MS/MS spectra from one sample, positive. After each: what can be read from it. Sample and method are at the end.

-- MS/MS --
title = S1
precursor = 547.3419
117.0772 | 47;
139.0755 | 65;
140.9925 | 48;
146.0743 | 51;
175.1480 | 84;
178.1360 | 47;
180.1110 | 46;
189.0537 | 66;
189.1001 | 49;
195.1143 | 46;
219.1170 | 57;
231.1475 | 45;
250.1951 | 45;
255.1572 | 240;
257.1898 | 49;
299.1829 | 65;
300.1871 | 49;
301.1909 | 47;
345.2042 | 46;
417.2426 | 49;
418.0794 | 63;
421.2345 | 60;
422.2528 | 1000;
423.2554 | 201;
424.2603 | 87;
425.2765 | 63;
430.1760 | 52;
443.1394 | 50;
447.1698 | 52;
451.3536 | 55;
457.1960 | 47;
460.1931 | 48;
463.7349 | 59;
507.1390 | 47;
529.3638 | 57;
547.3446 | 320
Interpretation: Ranked ion formulas (unconfirmed): C27H51N2O7S+ (score 0.18, explains 77%). Observed at 411 s.

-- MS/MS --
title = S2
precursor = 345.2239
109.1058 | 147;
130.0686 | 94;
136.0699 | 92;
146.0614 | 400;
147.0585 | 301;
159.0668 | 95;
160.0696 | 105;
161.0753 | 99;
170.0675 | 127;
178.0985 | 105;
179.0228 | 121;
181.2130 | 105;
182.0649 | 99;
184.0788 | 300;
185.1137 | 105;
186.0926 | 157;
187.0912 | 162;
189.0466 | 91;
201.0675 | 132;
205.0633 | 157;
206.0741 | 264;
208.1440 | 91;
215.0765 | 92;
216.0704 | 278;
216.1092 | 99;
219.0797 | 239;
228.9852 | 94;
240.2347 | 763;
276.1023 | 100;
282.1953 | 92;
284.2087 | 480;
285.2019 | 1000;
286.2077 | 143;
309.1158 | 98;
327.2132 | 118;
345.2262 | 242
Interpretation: Neutral losses: H2O to 327.2132, C2H4O2 to 285.2019. Observed at 437 s.

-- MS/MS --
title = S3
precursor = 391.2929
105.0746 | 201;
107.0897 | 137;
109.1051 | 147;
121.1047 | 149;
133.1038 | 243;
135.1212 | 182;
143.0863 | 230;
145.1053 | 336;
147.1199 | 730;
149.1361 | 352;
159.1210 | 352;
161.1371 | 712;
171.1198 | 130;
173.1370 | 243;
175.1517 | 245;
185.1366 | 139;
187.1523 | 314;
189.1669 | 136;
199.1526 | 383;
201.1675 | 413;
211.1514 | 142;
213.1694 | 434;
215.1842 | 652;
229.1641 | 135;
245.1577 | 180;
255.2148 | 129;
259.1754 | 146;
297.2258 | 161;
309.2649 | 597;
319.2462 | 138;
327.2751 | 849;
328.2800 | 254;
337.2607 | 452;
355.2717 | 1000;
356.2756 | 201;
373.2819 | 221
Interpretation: Neutral losses: H2O to 373.2819, 2 H2O to 355.2717, 3 H2O to 337.2607, CH2O2 + H2O to 327.2751. Observed at 453 s.

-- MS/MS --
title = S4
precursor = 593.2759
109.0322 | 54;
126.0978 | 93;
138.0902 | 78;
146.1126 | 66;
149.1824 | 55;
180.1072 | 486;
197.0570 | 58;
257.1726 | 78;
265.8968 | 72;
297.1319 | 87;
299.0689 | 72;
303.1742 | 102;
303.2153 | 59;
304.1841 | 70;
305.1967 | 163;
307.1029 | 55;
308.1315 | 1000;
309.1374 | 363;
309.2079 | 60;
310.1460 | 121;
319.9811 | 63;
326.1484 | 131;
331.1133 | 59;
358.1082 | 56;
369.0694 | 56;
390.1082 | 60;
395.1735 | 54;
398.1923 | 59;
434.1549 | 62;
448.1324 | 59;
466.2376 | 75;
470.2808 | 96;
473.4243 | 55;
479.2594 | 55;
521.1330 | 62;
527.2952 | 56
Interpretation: Not annotated. Observed at 459 s.

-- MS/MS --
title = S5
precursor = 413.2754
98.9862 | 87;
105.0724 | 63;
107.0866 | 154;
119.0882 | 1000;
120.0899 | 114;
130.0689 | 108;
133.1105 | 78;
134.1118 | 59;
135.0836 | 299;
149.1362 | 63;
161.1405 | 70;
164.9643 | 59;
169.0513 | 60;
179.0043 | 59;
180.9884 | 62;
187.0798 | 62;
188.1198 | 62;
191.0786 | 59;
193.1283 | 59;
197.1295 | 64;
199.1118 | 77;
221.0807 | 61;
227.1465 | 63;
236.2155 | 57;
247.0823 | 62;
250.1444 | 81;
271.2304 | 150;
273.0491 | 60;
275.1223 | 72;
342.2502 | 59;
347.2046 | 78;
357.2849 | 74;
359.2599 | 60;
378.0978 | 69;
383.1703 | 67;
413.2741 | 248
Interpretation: Fragments with one fitting formula: 161.1405 C6H17N4O+, 107.0866 C8H11+. Observed at 461 s.

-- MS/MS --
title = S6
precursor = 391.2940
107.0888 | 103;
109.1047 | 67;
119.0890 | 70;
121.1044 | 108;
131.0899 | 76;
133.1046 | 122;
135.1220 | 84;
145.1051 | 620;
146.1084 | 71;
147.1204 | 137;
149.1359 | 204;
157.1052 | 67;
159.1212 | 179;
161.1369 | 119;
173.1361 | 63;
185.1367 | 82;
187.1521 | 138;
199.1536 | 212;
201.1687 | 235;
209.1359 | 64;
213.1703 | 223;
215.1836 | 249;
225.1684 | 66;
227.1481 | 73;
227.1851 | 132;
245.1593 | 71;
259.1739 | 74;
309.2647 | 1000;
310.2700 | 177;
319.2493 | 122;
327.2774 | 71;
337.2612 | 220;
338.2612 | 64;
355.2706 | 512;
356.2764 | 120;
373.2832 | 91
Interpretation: Neutral losses: 2 H2O to 355.2706, 3 H2O to 337.2612. Observed at 471 s.

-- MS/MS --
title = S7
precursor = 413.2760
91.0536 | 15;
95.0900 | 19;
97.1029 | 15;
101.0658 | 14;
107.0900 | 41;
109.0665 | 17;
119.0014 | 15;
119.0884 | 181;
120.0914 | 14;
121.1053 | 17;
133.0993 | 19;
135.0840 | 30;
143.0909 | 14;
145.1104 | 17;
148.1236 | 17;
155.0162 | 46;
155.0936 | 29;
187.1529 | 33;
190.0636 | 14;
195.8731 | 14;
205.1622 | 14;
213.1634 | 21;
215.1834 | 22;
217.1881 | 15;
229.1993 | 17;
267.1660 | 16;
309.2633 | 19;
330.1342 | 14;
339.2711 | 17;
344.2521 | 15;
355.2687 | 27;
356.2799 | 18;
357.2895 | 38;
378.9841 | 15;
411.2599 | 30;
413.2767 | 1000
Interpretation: Fragments with one fitting formula: 109.0665 C7H9O+, 97.1029 C7H13+. Observed at 471 s.

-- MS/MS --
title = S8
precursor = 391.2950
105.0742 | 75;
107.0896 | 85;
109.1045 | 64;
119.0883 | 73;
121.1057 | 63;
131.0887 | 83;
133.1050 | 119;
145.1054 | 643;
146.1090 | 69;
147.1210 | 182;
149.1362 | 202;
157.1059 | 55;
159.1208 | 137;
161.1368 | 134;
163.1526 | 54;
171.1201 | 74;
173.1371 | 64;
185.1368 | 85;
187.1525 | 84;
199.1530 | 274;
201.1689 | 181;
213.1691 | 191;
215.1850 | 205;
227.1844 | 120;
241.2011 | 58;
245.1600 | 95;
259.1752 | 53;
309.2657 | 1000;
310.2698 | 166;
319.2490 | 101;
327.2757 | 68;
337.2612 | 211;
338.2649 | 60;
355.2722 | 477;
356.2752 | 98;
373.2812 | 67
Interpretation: Neutral losses: 2 H2O to 355.2722, 3 H2O to 337.2612. Observed at 472 s.

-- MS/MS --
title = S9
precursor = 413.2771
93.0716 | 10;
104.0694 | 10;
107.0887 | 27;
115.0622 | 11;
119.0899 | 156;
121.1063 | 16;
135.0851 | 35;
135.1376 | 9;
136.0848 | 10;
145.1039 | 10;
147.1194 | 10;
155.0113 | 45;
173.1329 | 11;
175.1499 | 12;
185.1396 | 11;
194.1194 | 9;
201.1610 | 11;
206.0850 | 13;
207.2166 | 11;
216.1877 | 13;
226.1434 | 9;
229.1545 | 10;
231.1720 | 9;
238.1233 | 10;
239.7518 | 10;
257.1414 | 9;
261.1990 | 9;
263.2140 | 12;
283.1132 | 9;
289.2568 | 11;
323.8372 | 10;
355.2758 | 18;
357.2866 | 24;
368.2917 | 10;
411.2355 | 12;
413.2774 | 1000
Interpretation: Fragments with one fitting formula: 104.0694 C4H10NO2+, 93.0716 C7H9+. Observed at 472 s.

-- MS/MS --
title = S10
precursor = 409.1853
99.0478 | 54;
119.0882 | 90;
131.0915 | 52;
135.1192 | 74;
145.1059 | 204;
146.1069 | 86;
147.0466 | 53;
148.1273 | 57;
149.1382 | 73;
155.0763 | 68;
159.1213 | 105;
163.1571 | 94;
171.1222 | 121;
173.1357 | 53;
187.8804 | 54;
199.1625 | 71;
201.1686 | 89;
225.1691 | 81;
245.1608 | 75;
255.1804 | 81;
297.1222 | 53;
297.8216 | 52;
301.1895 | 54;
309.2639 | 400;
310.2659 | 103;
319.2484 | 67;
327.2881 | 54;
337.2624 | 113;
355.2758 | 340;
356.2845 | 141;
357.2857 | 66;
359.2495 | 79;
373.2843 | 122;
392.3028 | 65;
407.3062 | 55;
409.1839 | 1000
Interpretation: Fragments with one fitting formula: 163.1571 C6H19N4O+, 149.1382 C5H17N4O+. Observed at 474 s.

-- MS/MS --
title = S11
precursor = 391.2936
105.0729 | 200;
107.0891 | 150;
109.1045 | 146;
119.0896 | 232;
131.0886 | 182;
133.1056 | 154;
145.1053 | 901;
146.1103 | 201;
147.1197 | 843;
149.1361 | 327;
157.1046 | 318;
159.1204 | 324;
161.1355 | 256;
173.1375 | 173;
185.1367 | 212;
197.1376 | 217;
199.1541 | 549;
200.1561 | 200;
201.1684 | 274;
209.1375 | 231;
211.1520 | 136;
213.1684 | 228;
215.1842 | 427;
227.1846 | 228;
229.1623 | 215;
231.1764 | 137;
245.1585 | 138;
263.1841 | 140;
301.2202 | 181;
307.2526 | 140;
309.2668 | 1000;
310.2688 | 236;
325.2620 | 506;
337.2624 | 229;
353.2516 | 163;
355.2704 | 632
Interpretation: Neutral losses: 2 H2O to 355.2704, 3 H2O to 337.2624. Observed at 482 s.

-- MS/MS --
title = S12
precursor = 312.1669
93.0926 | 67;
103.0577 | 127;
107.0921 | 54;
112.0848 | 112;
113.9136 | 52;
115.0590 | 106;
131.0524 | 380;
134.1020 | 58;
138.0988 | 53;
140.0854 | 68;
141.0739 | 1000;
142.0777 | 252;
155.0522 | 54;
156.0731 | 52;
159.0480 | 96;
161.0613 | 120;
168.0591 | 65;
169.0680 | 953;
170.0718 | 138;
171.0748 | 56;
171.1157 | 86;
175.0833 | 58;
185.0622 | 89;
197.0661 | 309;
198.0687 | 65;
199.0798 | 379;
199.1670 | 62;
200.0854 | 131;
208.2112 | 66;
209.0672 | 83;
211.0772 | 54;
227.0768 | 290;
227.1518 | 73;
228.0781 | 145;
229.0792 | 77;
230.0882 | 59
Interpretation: Tentative composition C16H26NO3S+. Observed at 510 s.
Peaks:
211.0772: C11H15O2S+
199.1670: C12H23O2+
199.0798: C10H15O2S+
185.0622: C9H13O2S+
171.1157: C13H15+
169.0680: C9H13OS+
159.0480: C7H11O2S+
155.0522: C8H11OS+
141.0739: C8H13S+
131.0524: C6H11OS+
115.0590: C6H11S+
103.0577: C5H11S+

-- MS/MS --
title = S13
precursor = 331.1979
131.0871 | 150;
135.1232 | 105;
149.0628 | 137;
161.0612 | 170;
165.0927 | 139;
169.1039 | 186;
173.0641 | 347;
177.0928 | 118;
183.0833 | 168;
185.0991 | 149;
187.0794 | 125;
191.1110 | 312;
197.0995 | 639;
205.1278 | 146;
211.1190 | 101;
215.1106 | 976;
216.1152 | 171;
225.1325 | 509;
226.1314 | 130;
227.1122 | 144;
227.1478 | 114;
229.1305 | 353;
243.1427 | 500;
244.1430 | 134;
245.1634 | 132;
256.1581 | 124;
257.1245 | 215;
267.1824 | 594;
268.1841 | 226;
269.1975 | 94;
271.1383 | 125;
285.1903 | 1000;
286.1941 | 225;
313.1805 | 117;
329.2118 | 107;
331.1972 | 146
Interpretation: Neutral losses: CH2O2 to 285.1903, CH2O2 + H2O to 267.1824. Observed at 519 s.

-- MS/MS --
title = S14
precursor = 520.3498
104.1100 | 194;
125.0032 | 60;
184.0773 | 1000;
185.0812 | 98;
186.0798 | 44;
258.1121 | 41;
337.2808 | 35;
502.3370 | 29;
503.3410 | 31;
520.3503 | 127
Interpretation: Unknown. Observed at 531 s.

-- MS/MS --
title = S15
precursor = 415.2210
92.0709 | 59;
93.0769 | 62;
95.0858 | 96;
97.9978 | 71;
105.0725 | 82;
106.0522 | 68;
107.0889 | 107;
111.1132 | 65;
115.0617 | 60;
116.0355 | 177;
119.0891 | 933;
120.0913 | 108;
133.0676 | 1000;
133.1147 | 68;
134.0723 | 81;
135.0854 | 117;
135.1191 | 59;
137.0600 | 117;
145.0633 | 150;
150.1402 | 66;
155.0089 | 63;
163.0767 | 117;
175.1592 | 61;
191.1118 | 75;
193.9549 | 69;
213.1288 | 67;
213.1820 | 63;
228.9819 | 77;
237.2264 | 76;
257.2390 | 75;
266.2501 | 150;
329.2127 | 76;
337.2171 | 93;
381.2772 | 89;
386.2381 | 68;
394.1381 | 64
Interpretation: Fragments with one fitting formula: 92.0709 C3H10NO2+. Observed at 536 s.

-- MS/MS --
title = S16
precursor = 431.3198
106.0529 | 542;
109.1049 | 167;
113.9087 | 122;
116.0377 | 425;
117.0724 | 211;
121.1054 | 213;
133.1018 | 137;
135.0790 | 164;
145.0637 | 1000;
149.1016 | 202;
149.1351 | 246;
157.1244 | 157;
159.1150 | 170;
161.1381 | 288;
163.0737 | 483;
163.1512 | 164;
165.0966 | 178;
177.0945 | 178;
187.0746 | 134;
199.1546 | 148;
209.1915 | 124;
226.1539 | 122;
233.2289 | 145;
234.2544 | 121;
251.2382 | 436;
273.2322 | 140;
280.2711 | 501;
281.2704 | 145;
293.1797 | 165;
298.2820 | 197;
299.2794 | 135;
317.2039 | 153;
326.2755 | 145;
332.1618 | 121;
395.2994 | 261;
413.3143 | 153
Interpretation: Tentative composition C27H43O4+. This scan alone may not settle the call. Much of the strong signal is not assigned to this ion. Observed at 557 s.

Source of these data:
Organism or sample type: Homo sapiens
Instrument: maXis
Study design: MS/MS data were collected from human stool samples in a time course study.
Method: maXis instrument, MS/MS
Material: stool
Data set: Human Stool Study from Human Stool
